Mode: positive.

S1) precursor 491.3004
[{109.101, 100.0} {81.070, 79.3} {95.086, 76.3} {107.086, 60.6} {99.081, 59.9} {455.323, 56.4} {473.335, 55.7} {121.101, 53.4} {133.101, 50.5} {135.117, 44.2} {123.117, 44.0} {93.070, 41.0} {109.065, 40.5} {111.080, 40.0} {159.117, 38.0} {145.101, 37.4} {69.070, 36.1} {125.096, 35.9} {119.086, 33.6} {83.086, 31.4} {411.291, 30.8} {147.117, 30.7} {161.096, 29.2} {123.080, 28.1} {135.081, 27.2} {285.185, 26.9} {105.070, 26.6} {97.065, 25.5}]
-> Ion formula probably C28H43O7+. Estimated probability 0.88. Elutes at 3.9 min.

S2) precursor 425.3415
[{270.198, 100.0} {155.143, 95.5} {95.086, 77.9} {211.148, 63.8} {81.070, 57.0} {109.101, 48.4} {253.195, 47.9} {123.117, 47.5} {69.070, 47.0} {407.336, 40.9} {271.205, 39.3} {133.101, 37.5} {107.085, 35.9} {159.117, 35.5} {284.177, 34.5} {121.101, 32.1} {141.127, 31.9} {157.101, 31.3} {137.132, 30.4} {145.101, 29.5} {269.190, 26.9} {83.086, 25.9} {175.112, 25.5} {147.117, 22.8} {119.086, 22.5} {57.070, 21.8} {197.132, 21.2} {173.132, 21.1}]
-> By mass alone: 155.143 C10H19O+, 123.117 C9H15+, 109.101 C8H13+, 95.086 C7H11+, 81.070 C6H9+. Candidate ion formulas, none certain: C29H45O2+, score 0.90. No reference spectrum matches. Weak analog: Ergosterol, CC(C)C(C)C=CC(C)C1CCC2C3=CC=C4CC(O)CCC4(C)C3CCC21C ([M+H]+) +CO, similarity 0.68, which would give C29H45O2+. Elutes at 3.9 min.

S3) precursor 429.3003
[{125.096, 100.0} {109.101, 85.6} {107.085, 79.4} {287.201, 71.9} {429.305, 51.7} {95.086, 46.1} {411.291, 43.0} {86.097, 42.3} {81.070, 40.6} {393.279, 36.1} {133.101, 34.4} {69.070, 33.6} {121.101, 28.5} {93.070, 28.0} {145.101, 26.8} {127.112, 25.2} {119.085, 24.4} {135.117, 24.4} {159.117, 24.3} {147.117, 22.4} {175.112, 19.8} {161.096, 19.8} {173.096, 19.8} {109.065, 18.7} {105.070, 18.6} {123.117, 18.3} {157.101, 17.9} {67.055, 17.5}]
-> Losses from the precursor: 2 H2O to 393.279. By mass alone: 125.096 C8H13O+, 109.101 C8H13+, 107.085 C8H11+, 95.086 C7H11+, 86.097 C5H12N+. Possible markers: 86.097 (leucine or isoleucine immonium). No confident formula. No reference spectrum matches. Elutes at 3.9 min.

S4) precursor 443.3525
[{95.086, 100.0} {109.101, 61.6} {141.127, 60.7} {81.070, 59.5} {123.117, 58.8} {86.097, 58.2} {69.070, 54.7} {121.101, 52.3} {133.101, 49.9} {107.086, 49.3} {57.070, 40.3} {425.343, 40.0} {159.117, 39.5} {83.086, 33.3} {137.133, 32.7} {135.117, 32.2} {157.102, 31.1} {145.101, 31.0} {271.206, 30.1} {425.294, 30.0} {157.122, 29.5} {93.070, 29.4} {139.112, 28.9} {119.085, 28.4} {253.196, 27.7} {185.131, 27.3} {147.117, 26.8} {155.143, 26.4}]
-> Losses from the precursor: H2O to 425.343. By mass alone: 141.127 C9H17O+, 123.117 C9H15+, 109.101 C8H13+, 95.086 C7H11+, 81.070 C6H9+. No confident formula. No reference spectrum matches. Elutes at 3.9 min.

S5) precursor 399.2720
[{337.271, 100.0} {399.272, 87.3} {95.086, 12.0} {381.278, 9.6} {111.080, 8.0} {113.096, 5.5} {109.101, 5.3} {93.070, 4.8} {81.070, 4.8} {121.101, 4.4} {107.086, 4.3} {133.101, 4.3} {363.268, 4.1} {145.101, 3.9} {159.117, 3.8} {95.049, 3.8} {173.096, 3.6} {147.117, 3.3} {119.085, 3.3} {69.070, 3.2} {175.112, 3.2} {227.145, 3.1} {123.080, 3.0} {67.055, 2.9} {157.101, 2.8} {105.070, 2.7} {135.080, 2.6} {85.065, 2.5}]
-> By mass alone: 113.096 C7H13O+, 111.080 C7H11O+, 109.101 C8H13+, 95.086 C7H11+. No confident formula. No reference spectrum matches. Elutes at 4.0 min.

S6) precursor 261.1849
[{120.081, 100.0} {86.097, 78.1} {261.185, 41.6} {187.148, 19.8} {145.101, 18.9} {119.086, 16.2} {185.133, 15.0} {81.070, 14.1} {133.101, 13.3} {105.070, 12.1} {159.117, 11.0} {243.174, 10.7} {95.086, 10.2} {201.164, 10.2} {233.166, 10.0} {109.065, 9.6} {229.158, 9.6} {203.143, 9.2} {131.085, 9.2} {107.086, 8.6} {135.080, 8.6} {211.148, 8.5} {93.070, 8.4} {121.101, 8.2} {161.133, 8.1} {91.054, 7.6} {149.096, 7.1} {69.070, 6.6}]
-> Losses from the precursor: H2O to 243.174, C2H4O2 to 201.164. By mass alone: 119.086 C9H11+, 105.070 C8H9+, 95.086 C7H11+, 86.097 C5H12N+, 81.070 C6H9+. Possible markers: 86.097 (leucine or isoleucine immonium). No confident formula. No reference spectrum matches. Elutes at 4.1 min.

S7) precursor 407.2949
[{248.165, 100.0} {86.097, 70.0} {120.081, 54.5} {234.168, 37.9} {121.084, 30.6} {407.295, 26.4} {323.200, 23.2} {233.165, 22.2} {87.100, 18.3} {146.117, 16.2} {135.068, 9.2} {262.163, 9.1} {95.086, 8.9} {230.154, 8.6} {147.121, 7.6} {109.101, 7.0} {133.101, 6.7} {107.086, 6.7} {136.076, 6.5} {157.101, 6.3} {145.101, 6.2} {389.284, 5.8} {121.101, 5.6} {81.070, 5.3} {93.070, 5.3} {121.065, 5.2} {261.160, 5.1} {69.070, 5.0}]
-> By mass alone: 146.117 C7H16NO2+, 120.081 C8H10N+, 109.101 C8H13+, 95.086 C7H11+, 86.097 C5H12N+. Possible markers: 120.081 (phenylalanine immonium), 86.097 (leucine or isoleucine immonium). No confident formula. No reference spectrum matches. Elutes at 4.1 min.

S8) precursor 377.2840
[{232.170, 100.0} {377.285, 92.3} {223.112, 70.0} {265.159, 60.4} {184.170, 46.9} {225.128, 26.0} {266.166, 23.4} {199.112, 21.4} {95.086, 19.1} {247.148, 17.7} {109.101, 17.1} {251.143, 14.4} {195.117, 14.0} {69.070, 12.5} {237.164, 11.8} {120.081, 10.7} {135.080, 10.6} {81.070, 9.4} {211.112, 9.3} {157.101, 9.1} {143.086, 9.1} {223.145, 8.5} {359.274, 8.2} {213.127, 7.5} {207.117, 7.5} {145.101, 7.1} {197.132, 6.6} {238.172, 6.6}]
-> By mass alone: 135.080 C9H11O+, 120.081 C8H10N+, 109.101 C8H13+, 95.086 C7H11+, 69.070 C5H9+. No confident formula. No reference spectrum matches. Elutes at 4.1 min.

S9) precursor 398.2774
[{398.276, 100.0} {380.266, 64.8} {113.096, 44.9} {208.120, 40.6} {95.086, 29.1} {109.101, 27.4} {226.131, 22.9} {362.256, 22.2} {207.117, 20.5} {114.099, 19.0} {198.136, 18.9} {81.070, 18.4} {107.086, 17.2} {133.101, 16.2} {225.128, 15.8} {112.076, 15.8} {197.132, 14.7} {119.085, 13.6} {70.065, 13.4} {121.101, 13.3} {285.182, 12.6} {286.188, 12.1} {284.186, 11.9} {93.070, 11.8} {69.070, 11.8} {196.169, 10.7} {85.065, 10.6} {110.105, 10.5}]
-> Losses from the precursor: H2O to 380.266, 2 H2O to 362.256. By mass alone: 113.096 C7H13O+, 109.101 C8H13+, 107.086 C8H11+, 95.086 C7H11+, 81.070 C6H9+. No confident formula. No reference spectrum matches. Elutes at 4.1 min.

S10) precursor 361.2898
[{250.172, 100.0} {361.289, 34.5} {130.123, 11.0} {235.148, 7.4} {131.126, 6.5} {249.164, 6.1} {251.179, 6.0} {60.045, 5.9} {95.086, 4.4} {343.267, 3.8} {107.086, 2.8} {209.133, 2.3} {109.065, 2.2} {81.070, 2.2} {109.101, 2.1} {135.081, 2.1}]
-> By mass alone: 130.123 C7H16NO+, 60.045 C2H6NO+. No confident formula. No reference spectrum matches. Elutes at 4.2 min.

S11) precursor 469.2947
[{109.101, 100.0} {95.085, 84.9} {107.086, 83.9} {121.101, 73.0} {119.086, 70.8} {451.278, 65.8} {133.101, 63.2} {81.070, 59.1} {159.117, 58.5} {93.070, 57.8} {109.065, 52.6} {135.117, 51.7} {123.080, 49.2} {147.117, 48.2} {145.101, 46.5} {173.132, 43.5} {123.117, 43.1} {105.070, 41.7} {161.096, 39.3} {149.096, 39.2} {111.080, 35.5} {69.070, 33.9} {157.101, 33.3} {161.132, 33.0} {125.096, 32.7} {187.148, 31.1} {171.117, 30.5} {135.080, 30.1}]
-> Main product ions: 119.086 C9H11+, 109.101 C8H13+, 107.086 C8H11+, 95.085 C7H11+, 93.070 C7H9+, 81.070 C6H9+. Ion formula probably C29H41O5+. Estimated probability 0.77. Elutes at 4.4 min.

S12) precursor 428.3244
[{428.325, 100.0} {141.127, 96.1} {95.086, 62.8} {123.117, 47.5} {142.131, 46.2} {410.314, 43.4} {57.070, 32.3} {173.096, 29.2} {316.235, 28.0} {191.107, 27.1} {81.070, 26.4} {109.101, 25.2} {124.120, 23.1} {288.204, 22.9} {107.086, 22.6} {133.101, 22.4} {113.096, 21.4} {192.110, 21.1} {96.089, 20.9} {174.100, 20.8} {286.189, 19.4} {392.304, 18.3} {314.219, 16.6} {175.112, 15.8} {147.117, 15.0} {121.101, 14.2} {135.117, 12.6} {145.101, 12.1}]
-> Losses from the precursor: H2O to 410.314, 2 H2O to 392.304. Ion formula probably C28H43O3+. What was isolated is the M+1 isotope of that ion. Estimated probability 0.80. Elutes at 4.4 min.

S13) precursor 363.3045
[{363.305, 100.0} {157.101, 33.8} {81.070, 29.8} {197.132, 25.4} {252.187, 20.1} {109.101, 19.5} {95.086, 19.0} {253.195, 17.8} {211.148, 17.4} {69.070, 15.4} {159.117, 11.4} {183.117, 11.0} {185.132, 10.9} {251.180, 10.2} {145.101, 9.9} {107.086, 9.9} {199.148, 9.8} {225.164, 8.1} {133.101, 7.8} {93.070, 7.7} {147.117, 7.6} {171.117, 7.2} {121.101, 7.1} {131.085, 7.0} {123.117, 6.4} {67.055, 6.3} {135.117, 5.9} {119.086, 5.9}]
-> Fragments: 253.195 C19H25+, 197.132 C15H17+, 157.101 C12H13+, 109.101 C8H13+, 95.086 C7H11+, 81.070 C6H9+. Ion formula probably C27H39+. Estimated probability 0.78. Elutes at 4.4 min.

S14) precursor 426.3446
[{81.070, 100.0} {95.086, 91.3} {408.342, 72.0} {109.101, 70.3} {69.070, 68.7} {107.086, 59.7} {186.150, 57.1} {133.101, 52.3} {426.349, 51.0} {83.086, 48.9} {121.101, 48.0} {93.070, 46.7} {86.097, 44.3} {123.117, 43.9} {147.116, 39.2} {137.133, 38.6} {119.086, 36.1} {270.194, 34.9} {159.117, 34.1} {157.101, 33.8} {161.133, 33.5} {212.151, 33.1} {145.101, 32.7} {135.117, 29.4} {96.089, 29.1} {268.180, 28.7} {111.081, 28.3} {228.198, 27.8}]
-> By mass alone: 109.101 C8H13+, 107.086 C8H11+, 95.086 C7H11+, 81.070 C6H9+, 69.070 C5H9+. No confident formula. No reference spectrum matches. Elutes at 4.4 min.

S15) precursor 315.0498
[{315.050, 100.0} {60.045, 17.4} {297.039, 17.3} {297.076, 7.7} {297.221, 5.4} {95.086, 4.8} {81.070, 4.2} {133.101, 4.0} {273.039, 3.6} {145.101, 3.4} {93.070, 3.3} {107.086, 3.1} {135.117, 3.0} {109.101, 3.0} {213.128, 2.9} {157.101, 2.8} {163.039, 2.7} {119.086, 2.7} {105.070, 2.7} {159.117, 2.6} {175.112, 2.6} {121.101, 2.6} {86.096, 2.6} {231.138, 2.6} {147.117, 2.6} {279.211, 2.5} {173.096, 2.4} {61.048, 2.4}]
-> Losses from the precursor: H2O to 297.039, C2H2O to 273.039. By mass alone: 107.086 C8H11+, 95.086 C7H11+, 93.070 C7H9+, 81.070 C6H9+, 60.045 C2H6NO+. No confident formula. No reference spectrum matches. Elutes at 4.4 min.

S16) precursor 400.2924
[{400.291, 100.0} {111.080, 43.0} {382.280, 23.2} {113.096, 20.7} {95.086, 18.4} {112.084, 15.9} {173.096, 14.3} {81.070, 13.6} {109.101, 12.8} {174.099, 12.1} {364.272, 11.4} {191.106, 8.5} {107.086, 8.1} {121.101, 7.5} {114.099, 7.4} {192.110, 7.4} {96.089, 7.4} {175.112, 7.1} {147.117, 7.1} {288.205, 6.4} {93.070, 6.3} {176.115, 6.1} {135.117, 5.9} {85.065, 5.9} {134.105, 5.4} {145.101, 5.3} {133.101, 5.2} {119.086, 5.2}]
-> Losses from the precursor: 2 H2O to 364.272. Ion formula probably C26H39O3+. What was isolated is the M+1 isotope of that ion. Estimated probability 0.54. Elutes at 4.4 min.

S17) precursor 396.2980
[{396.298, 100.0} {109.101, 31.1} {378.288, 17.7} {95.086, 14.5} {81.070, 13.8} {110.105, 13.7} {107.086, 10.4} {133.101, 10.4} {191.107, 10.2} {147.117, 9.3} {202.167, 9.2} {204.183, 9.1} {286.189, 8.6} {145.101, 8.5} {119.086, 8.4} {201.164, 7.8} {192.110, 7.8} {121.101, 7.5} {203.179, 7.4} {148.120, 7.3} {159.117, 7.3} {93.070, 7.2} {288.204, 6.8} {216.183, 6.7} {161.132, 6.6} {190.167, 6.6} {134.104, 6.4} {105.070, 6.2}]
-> Losses from the precursor: H2O to 378.288. The ion is C27H39O2+. What was isolated is the M+1 isotope of that ion. Estimated probability 0.97. Elutes at 4.5 min.

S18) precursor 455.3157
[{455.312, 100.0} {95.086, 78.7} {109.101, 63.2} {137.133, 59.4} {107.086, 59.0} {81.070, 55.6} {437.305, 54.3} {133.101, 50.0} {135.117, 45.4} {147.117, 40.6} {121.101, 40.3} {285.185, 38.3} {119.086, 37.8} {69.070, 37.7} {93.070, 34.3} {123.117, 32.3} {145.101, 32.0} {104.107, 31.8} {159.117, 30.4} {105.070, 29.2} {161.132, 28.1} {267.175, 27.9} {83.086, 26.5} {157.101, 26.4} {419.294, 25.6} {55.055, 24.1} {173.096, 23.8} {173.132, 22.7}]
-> Losses from the precursor: H2O to 437.305, 2 H2O to 419.294. By mass alone: 137.133 C10H17+, 109.101 C8H13+, 107.086 C8H11+, 95.086 C7H11+, 81.070 C6H9+. No confident formula. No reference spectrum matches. Elutes at 4.7 min.

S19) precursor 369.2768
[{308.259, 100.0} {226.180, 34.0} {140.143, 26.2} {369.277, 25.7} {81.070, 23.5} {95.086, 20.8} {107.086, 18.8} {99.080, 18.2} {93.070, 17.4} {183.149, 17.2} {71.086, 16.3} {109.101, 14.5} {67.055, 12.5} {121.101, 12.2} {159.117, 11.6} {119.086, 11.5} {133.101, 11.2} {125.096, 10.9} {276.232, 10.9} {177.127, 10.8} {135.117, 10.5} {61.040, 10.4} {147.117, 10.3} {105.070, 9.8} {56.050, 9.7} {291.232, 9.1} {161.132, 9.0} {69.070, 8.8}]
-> By mass alone: 140.143 C9H18N+, 107.086 C8H11+, 99.080 C6H11O+, 95.086 C7H11+, 81.070 C6H9+. No confident formula. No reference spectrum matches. Elutes at 4.8 min.

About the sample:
Source given for the study: environmental samples
Acquired on: Q Exactive
Study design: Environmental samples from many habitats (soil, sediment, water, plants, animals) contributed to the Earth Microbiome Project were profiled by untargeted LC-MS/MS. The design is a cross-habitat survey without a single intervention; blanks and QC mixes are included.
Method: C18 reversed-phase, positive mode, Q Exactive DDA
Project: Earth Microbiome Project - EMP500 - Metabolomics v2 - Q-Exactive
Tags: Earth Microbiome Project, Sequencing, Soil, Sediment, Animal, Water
